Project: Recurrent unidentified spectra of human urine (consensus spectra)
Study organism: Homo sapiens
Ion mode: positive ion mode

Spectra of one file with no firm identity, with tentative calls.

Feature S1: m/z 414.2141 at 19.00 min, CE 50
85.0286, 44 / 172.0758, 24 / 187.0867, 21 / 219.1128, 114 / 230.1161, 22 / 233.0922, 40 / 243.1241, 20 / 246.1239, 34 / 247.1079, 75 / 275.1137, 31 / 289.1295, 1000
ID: Tentative composition C21H28N5O4+. (p = 0.57).
Assigned peaks: 85.0286 C4H5O2+ | 219.1128 C12H15N2O2+ (loss of C9H13N3O2) | 233.0922 C12H13N2O3+ (loss of C9H15N3O) | 247.1079 C13H15N2O3+ (loss of C8H13N3O) | 289.1295 C14H17N4O3+ (loss of C7H11NO)

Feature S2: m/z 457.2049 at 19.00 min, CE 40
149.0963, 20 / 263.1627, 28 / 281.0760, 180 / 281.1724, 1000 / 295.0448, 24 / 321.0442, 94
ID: C20H34NaO10+; most likely C20H34O10 as [M+Na]+. No structure assigned. A better scan would help confirm this. (p = 0.91).
Assigned peaks: 281.1724 C14H26NaO4+ (loss of C6H8O6)

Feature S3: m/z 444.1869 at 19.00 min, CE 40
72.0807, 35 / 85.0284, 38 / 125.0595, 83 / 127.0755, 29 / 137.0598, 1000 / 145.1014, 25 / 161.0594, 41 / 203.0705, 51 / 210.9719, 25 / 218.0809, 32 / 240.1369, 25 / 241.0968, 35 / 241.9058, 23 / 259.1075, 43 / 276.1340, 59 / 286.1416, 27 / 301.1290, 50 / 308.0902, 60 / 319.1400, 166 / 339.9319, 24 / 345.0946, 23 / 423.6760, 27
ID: Tentative composition C20H30NO10+. (p = 0.75).
Assigned peaks: 125.0595 C7H9O2+ | 137.0598 C8H9O2+ | 161.0594 C10H9O2+ | 203.0705 C12H11O3+ | 301.1290 C14H21O7+ (loss of C6H9NO3) | 319.1400 C14H23O8+ (loss of C6H7NO2)

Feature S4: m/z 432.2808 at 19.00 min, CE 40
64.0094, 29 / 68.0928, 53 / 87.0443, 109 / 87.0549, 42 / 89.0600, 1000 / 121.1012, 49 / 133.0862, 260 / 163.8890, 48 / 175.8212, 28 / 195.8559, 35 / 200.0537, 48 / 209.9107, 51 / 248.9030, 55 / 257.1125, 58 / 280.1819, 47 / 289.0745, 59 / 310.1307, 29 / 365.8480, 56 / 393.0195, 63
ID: Likely Nonaethylene glycol, OCCOCCOCCOCCOCCOCCOCCOCCOCCO (C18H38O10, [M+NH4]+). A better scan would help confirm this. (p = 0.70).
Candidates for C18H38O10 [M+NH4]+, with the chance of each: Nonaethylene glycol, OCCOCCOCCOCCOCCOCCOCCOCCOCCO: 70% | other: 30%
Assigned peaks: 87.0443 C4H7O2+ | 89.0600 C4H9O2+ (piece *CCOCCO) | 121.1012 C9H13+ | 133.0862 C6H13O3+ (piece *CCOCCOCCO)

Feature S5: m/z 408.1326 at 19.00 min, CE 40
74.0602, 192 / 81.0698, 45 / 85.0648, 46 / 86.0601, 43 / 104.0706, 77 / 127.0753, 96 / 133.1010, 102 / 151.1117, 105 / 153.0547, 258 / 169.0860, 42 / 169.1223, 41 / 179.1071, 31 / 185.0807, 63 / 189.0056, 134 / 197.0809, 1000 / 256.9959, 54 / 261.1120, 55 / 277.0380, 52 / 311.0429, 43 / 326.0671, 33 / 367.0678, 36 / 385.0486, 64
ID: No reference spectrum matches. Candidate ion formulas, none certain: C16H26NO9S+ (score 0.49, explains 93%); C19H23ClN3O5+ (score 0.09, explains 93%). Low-mass fragments fit 153.0547 C8H9O3+, 151.1117 C10H15O+, 133.1010 C10H13+, 127.0753 C7H11O2+, 104.0706 C4H10NO2+, 74.0602 C3H8NO+.

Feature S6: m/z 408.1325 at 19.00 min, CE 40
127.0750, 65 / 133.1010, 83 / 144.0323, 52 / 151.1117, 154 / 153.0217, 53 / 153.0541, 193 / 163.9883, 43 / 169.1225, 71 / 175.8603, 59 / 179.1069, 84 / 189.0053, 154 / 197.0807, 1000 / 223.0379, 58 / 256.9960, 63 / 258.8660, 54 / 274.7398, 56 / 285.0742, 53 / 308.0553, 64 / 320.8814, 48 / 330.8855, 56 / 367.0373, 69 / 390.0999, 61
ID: Tentative composition C19H23ClN3O5+. (p = 0.57).
Assigned peaks: 127.0750 C7H11O2+ | 133.1010 C10H13+ | 144.0323 C5H7ClN3+ | 151.1117 C10H15O+ | 153.0217 C7H6ClN2+ | 153.0541 C8H9O3+ | 169.1225 C10H17O2+ | 179.1069 C11H15O2+ | 197.0807 C10H13O4+ | 256.9960 C9H6ClN2O5+ (loss of C10H17N)

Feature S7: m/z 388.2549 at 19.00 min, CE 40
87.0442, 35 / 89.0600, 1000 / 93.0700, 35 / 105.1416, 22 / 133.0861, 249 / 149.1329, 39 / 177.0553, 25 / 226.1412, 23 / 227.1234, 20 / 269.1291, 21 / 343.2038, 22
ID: Likely Octaethylene glycol, OCCOCCOCCOCCOCCOCCOCCOCCO (C16H34O9, [M+NH4]+). Likely class: Organooxygen compounds. (p = 0.88).
Candidates for C16H34O9 [M+NH4]+, with the chance of each: Octaethylene glycol, OCCOCCOCCOCCOCCOCCOCCOCCO: 88% | other: 12%
Assigned peaks: 89.0600 C4H9O2+ (piece *CCOCCO) | 133.0861 C6H13O3+ (piece *CCOCCOCCO)

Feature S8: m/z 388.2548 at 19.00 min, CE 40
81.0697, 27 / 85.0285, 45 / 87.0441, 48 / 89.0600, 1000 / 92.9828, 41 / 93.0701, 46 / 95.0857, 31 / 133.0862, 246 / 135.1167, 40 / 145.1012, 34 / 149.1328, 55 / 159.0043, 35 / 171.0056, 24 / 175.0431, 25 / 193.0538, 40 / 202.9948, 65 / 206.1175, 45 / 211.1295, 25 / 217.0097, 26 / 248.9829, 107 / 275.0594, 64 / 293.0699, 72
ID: Likely Octaethylene glycol, OCCOCCOCCOCCOCCOCCOCCOCCO (C16H34O9, [M+NH4]+). Likely class: Organooxygen compounds. (p = 0.83).
Candidates for C16H34O9 [M+NH4]+, with the chance of each: Octaethylene glycol, OCCOCCOCCOCCOCCOCCOCCOCCO: 83% | other: 17%
Assigned peaks: 85.0285 C4H5O2+ | 87.0441 C4H7O2+ | 89.0600 C4H9O2+ (piece *CCOCCO) | 92.9828 CHO5+ | 93.0701 C7H9+ | 133.0862 C6H13O3+ (piece *CCOCCOCCO) | 135.1167 C10H15+ | 149.1328 C11H17+ | 206.1175 C12H16NO2+ (loss of C4H22O7)
